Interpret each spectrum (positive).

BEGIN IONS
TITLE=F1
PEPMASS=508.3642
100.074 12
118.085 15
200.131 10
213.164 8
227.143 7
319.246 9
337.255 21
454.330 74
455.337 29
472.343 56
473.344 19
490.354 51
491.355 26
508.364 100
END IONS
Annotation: [M+H]+ of C29H49NO6; a weak lead is Val-CA, CC(C)C(NC(=O)CCC(C)C1CCC2C3C(O)CC4CC(O)CCC4(C)C3CC(O)C12C)C(=O)O or something close to it. Class: Steroids and steroid derivatives. RT 258 s.
Peak formulas, by exact mass: m/z 508.364 C29H50NO6+ precursor; m/z 490.354 C29H48NO5+ (loss of H2O); m/z 472.343 C29H46NO4+ (loss of 2 H2O); m/z 455.337 C26H47O6+ (loss of C3H3N); m/z 454.330 C29H44NO3+ (loss of 3 H2O); m/z 319.246 C17H35O5+; m/z 227.143 C16H19O+; m/z 213.164 C16H21+; m/z 118.085 C5H12NO2+

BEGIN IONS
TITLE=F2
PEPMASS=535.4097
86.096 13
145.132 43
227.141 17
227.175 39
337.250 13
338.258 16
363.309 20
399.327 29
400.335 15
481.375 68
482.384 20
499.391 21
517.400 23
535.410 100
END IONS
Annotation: Ion formula probably C31H55N2O5+. Class: Steroids and steroid derivatives. RT 258 s.
Peak formulas, by exact mass: m/z 535.410 C31H55N2O5+ precursor; m/z 517.400 C31H53N2O4+ (loss of H2O); m/z 499.391 C31H51N2O3+ (loss of 2 H2O); m/z 482.384 C28H52NO5+ (loss of C3H3N); m/z 399.327 C27H43O2+; m/z 363.309 C20H43O5+; m/z 337.250 C19H33N2O3+; m/z 227.175 C12H23N2O2+; m/z 227.141 C11H19N2O3+; m/z 86.096 C5H12N+

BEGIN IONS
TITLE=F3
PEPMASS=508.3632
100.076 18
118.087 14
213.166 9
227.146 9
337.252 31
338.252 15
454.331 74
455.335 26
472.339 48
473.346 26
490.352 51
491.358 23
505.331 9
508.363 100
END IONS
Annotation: [M+H]+ of C29H49NO6; a weak lead is Val-CA, CC(C)C(NC(=O)CCC(C)C1CCC2C3C(O)CC4CC(O)CCC4(C)C3CC(O)C12C)C(=O)O or something close to it. Class: Steroids and steroid derivatives. RT 259 s.
Peak formulas, by exact mass: m/z 508.363 C29H50NO6+ precursor; m/z 490.352 C29H48NO5+ (loss of H2O); m/z 472.339 C29H46NO4+ (loss of 2 H2O); m/z 454.331 C29H44NO3+ (loss of 3 H2O); m/z 338.252 C16H36NO6+; m/z 118.087 C5H12NO2+; m/z 100.076 C5H10NO+

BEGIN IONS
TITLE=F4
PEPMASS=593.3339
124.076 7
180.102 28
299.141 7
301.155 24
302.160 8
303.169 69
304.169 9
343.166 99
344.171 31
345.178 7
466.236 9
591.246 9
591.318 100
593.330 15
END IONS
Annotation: Ion formula C33H45N4O6+; adduct and structure open. Class: Tetrapyrroles and derivatives. RT 260 s.
Peak formulas, by exact mass: m/z 593.330 C33H45N4O6+ precursor; m/z 343.166 C19H23N2O4+; m/z 303.169 C17H23N2O3+; m/z 301.155 C17H21N2O3+; m/z 180.102 C10H14NO2+; m/z 124.076 C7H10NO+

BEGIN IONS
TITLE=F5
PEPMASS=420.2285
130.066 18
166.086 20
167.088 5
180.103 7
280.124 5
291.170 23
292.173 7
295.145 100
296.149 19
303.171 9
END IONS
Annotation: Ion formula probably C25H30N3O3+. RT 261 s.
Peak formulas, by exact mass: m/z 303.171 C17H23N2O3+; m/z 295.145 C18H19N2O2+; m/z 291.170 C16H23N2O3+; m/z 180.103 C10H14NO2+; m/z 166.086 C9H12NO2+; m/z 130.066 C9H8N+

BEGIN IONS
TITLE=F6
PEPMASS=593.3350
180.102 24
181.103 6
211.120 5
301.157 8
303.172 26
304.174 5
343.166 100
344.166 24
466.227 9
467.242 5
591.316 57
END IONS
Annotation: Tentatively Urobilinogen, CCC1=C(C)C(Cc2[nH]c(Cc3[nH]c(CC4NC(=O)C(C)=C4CC)c(C)c3CCC(=O)O)c(CCC(=O)O)c2C)NC1=O (C33H44N4O6, [M+H]+). Class: Tetrapyrroles and derivatives. RT 261 s.
Peak formulas, by exact mass: m/z 467.242 C28H35O6+; m/z 344.166 C23H22NO2+; m/z 343.166 C19H23N2O4+; m/z 211.120 C9H15N4O2+; m/z 180.102 C10H14NO2+
Ranked candidates for C33H44N4O6 [M+H]+: 0.61 Urobilinogen, CCC1=C(C)C(Cc2[nH]c(Cc3[nH]c(CC4NC(=O)C(C)=C4CC)c(C)c3CCC(=O)O)c(CCC(=O)O)c2C)NC1=O; 0.05 CCC1=C(C)C(Cc2[nH]c(Cc3[nH]c(CC4NC(=O)C(CC)=C4C)c(C)c3CCC(=O)O)c(CCC(=O)O)c2C)NC1=O; 0.34 none of these

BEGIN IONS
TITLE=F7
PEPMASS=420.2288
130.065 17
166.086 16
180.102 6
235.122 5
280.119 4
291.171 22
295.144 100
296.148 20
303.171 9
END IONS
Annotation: Ion formula probably C25H30N3O3+. RT 261 s.
Peak formulas, by exact mass: m/z 303.171 C17H23N2O3+; m/z 295.144 C18H19N2O2+; m/z 291.171 C16H23N2O3+; m/z 235.122 C16H15N2+; m/z 180.102 C10H14NO2+; m/z 166.086 C9H12NO2+; m/z 130.065 C9H8N+

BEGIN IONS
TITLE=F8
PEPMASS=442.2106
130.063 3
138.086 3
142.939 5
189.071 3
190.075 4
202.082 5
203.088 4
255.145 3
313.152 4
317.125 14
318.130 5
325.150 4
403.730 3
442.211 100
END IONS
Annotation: Ion formula probably C25H29N3NaO3+. This ion alone may not settle the call. RT 262 s.

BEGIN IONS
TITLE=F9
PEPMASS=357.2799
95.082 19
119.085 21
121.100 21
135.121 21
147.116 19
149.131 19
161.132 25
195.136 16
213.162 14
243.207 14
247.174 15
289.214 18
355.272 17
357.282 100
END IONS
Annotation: Ion formula probably C24H37O2+. RT 262 s.

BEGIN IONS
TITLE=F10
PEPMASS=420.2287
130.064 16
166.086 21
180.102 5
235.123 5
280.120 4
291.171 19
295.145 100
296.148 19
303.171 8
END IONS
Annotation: Ion formula probably C25H30N3O3+. RT 263 s.
Peak formulas, by exact mass: m/z 303.171 C17H23N2O3+; m/z 295.145 C18H19N2O2+; m/z 291.171 C16H23N2O3+; m/z 235.123 C16H15N2+; m/z 180.102 C10H14NO2+; m/z 166.086 C9H12NO2+; m/z 130.064 C9H8N+

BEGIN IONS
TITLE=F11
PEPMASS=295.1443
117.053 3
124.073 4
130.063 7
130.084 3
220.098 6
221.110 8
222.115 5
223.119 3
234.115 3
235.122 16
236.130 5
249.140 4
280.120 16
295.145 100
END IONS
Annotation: Ion formula probably C18H19N2O2+. RT 263 s.

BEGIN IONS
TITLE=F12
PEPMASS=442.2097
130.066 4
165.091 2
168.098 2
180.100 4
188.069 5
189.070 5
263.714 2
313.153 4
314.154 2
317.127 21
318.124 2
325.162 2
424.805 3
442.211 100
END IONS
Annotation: Ion formula probably C25H29N3NaO3+. This ion alone may not settle the call. RT 263 s.
Peak formulas, by exact mass: m/z 442.211 C25H29N3NaO3+ precursor; m/z 189.070 C15H9+; m/z 188.069 C9H11NNaO2+; m/z 180.100 C8H15NNaO2+; m/z 165.091 C10H13O2+; m/z 130.066 C9H8N+

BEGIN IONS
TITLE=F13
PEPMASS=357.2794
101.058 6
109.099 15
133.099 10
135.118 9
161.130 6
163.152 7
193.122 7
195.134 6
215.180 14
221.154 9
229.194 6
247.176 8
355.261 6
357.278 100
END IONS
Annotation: Ion formula probably C24H37O2+. RT 264 s.

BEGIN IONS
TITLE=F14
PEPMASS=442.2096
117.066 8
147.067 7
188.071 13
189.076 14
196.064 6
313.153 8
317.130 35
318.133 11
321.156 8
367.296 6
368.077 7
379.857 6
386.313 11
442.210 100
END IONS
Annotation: Ion formula probably C25H29N3NaO3+. This ion alone may not settle the call. RT 264 s.
Peak formulas, by exact mass: m/z 442.210 C25H29N3NaO3+ precursor; m/z 321.156 C18H22N2NaO2+; m/z 188.071 C11H10NO2+

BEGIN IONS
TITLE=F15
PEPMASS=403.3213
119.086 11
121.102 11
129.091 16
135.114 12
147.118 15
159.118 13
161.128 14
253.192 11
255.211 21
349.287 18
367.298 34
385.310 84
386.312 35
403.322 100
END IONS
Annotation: [M+H-2H2O]+ of C26H46O5; a weak lead is CC(CCC(O)CCO)C1CCC2C3C(O)CC4CC(O)CCC4(C)C3CC(O)C12C or something close to it. Class: Steroids and steroid derivatives. RT 265 s.
Peak formulas, by exact mass: m/z 403.322 C26H43O3+ precursor; m/z 385.310 C26H41O2+ (loss of H2O); m/z 367.298 C26H39O+ (loss of 2 H2O); m/z 349.287 C26H37+ (loss of 3 H2O); m/z 255.211 C19H27+; m/z 147.118 C11H15+; m/z 129.091 C7H13O2+; m/z 121.102 C9H13+; m/z 119.086 C9H11+

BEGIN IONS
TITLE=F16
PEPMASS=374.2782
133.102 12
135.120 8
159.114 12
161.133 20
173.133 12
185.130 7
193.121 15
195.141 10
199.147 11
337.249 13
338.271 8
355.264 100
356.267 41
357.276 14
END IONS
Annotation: Candidate ion formulas, none certain: C22H36N3O2+, score 0.66. Top candidate: [M+H]+ of C22H35N3O2. Assuming C22H36N3O2+: fragments: 199.147 C15H19+, 185.130 C9H17N2O2+, 173.133 C13H17+, 161.133 C12H17+, 159.114 C7H15N2O2+, 133.102 C10H13+. RT 265 s.

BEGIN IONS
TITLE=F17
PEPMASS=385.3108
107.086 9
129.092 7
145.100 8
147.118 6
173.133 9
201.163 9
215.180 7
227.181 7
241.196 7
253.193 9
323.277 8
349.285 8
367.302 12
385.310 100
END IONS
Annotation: Ion formula probably C26H41O2+. RT 266 s.

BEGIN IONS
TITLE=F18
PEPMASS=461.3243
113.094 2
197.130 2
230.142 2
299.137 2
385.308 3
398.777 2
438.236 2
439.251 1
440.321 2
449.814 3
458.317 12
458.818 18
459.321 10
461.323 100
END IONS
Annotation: Ion formula probably C28H45O5+. This scan alone may not settle the call. RT 266 s.

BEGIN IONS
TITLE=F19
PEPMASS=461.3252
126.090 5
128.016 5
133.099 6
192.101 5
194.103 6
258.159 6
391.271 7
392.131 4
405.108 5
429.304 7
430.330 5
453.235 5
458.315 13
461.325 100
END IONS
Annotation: Ion formula probably C28H45O5+. This scan alone may not settle the call. RT 268 s.

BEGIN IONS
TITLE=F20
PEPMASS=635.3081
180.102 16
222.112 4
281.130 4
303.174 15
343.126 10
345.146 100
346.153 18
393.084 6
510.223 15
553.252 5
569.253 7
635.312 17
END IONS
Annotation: Likely formula C34H42N4O8 ([M+H]+, ion C34H43N4O8+). RT 269 s.
Peak formulas, by exact mass: m/z 635.312 C34H43N4O8+ precursor; m/z 553.252 C30H37N2O8+ (loss of C4H6N2); m/z 510.223 C27H32N3O7+; m/z 393.084 C19H13N4O6+; m/z 345.146 C18H21N2O5+; m/z 303.174 C22H23O+; m/z 281.130 C17H17N2O2+; m/z 222.112 C12H16NO3+; m/z 180.102 C10H14NO2+

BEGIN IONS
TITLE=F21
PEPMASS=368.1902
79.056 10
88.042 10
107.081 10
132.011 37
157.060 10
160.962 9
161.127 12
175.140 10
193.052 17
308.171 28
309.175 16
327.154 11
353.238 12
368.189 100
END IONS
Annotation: Ion formula probably C19H30NO4S+. The call may need more than this one scan. RT 269 s.

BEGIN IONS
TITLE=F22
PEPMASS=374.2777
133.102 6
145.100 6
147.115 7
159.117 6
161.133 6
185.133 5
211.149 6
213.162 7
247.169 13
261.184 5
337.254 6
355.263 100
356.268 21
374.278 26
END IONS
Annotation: Candidate ion formulas, none certain: C22H36N3O2+, score 0.60. Top candidate: [M+H]+ of C22H35N3O2. Assuming C22H36N3O2+: assigned ions: 247.169 C16H23O2+, 211.149 C16H19+, 185.133 C14H17+, 161.133 C12H17+, 159.117 C12H15+, 145.100 C11H13+, 133.102 C10H13+. RT 270 s.

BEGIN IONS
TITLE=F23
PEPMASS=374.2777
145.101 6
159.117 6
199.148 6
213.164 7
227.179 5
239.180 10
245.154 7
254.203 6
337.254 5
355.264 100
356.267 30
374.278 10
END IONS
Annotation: Candidate ion formulas, none certain: C22H36N3O2+, score 0.67. Top candidate: [M+H]+ of C22H35N3O2. Assuming C22H36N3O2+: fragment formulas: 245.154 C16H21O2+, 239.180 C18H23+, 227.179 C17H23+, 213.164 C16H21+, 199.148 C15H19+, 159.117 C12H15+, 145.101 C11H13+. RT 271 s.

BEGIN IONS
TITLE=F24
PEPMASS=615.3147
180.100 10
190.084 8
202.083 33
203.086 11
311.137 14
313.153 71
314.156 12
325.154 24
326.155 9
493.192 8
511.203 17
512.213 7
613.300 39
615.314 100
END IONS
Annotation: Tentatively Urobilinogen, CCC1=C(C)C(Cc2[nH]c(Cc3[nH]c(CC4NC(=O)C(C)=C4CC)c(C)c3CCC(=O)O)c(CCC(=O)O)c2C)NC1=O (C33H44N4O6, [M+Na]+). Class: Tetrapyrroles and derivatives. RT 276 s.
Peak formulas, by exact mass: m/z 615.314 C33H44N4NaO6+ precursor; m/z 512.213 C28H31N3NaO5+; m/z 180.100 C8H15NNaO2+
Ranked candidates for C33H44N4O6 [M+Na]+: 0.62 Urobilinogen, CCC1=C(C)C(Cc2[nH]c(Cc3[nH]c(CC4NC(=O)C(C)=C4CC)c(C)c3CCC(=O)O)c(CCC(=O)O)c2C)NC1=O; 0.07 CCC1=C(C)C(Cc2[nH]c(Cc3[nH]c(CC4NC(=O)C(CC)=C4C)c(C)c3CCC(=O)O)c(CCC(=O)O)c2C)NC1=O; 0.31 none of these

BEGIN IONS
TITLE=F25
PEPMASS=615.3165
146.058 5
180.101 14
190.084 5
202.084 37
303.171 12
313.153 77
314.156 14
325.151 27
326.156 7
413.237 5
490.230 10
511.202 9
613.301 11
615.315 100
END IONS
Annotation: Tentatively Urobilinogen, CCC1=C(C)C(Cc2[nH]c(Cc3[nH]c(CC4NC(=O)C(C)=C4CC)c(C)c3CCC(=O)O)c(CCC(=O)O)c2C)NC1=O (C33H44N4O6, [M+Na]+). Class: Tetrapyrroles and derivatives. RT 278 s.
Peak formulas, by exact mass: m/z 615.315 C33H44N4NaO6+ precursor; m/z 202.084 C10H13NNaO2+; m/z 190.084 C9H13NNaO2+; m/z 180.101 C10H14NO2+; m/z 146.058 C7H9NNaO+
Ranked candidates for C33H44N4O6 [M+Na]+: 0.53 Urobilinogen, CCC1=C(C)C(Cc2[nH]c(Cc3[nH]c(CC4NC(=O)C(C)=C4CC)c(C)c3CCC(=O)O)c(CCC(=O)O)c2C)NC1=O; 0.16 CCC1=C(C)C(Cc2[nH]c(Cc3[nH]c(CC4NC(=O)C(CC)=C4C)c(C)c3CCC(=O)O)c(CCC(=O)O)c2C)NC1=O; 0.31 none of these

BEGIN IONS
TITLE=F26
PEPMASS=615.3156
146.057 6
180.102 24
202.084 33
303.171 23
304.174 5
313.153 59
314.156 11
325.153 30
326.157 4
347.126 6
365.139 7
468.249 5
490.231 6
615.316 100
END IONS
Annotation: Tentatively Urobilinogen, CCC1=C(C)C(Cc2[nH]c(Cc3[nH]c(CC4NC(=O)C(C)=C4CC)c(C)c3CCC(=O)O)c(CCC(=O)O)c2C)NC1=O (C33H44N4O6, [M+Na]+). Class: Tetrapyrroles and derivatives. RT 279 s.
Peak formulas, by exact mass: m/z 615.316 C33H44N4NaO6+ precursor; m/z 180.102 C10H14NO2+; m/z 146.057 C7H9NNaO+
Ranked candidates for C33H44N4O6 [M+Na]+: 0.53 Urobilinogen, CCC1=C(C)C(Cc2[nH]c(Cc3[nH]c(CC4NC(=O)C(C)=C4CC)c(C)c3CCC(=O)O)c(CCC(=O)O)c2C)NC1=O; 0.16 CCC1=C(C)C(Cc2[nH]c(Cc3[nH]c(CC4NC(=O)C(CC)=C4C)c(C)c3CCC(=O)O)c(CCC(=O)O)c2C)NC1=O; 0.31 none of these

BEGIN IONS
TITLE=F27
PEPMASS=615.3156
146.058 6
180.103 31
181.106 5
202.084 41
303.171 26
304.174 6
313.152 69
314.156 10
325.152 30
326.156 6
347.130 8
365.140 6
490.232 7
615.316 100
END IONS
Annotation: Tentatively Urobilinogen, CCC1=C(C)C(Cc2[nH]c(Cc3[nH]c(CC4NC(=O)C(C)=C4CC)c(C)c3CCC(=O)O)c(CCC(=O)O)c2C)NC1=O (C33H44N4O6, [M+Na]+). Class: Tetrapyrroles and derivatives. RT 280 s.
Peak formulas, by exact mass: m/z 615.316 C33H44N4NaO6+ precursor; m/z 347.130 C22H19O4+; m/z 180.103 C10H14NO2+; m/z 146.058 C7H9NNaO+
Ranked candidates for C33H44N4O6 [M+Na]+: 0.53 Urobilinogen, CCC1=C(C)C(Cc2[nH]c(Cc3[nH]c(CC4NC(=O)C(C)=C4CC)c(C)c3CCC(=O)O)c(CCC(=O)O)c2C)NC1=O; 0.16 CCC1=C(C)C(Cc2[nH]c(Cc3[nH]c(CC4NC(=O)C(CC)=C4C)c(C)c3CCC(=O)O)c(CCC(=O)O)c2C)NC1=O; 0.31 none of these

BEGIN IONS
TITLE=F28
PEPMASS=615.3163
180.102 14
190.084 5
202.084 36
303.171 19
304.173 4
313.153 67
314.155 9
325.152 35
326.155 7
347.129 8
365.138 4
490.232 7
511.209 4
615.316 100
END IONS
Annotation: Tentatively Urobilinogen, CCC1=C(C)C(Cc2[nH]c(Cc3[nH]c(CC4NC(=O)C(C)=C4CC)c(C)c3CCC(=O)O)c(CCC(=O)O)c2C)NC1=O (C33H44N4O6, [M+Na]+). Class: Tetrapyrroles and derivatives. RT 281 s.
Peak formulas, by exact mass: m/z 615.316 C33H44N4NaO6+ precursor; m/z 511.209 C30H32NaO6+; m/z 347.129 C22H19O4+; m/z 202.084 C10H13NNaO2+; m/z 190.084 C9H13NNaO2+; m/z 180.102 C10H14NO2+
Ranked candidates for C33H44N4O6 [M+Na]+: 0.67 Urobilinogen, CCC1=C(C)C(Cc2[nH]c(Cc3[nH]c(CC4NC(=O)C(C)=C4CC)c(C)c3CCC(=O)O)c(CCC(=O)O)c2C)NC1=O; 0.09 CCC1=C(C)C(Cc2[nH]c(Cc3[nH]c(CC4NC(=O)C(CC)=C4C)c(C)c3CCC(=O)O)c(CCC(=O)O)c2C)NC1=O; 0.24 none of these

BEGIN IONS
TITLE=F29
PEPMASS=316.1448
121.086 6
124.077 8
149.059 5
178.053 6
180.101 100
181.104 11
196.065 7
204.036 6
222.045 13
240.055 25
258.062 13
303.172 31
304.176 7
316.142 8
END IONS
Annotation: Small ions: 124.077 C7H10NO+, 121.086 C5H13O3+. RT 281 s.

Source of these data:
Organism or sample type: Homo sapiens
MS platform: impact
Sample metadata: material: feces; method: C18 reverse phase, ESI positive, Maxis Impact HD; extract: ethanol-water (9:1); clinical group: healthy; time: day 12
Dataset: Malawi Legume Study
Accession: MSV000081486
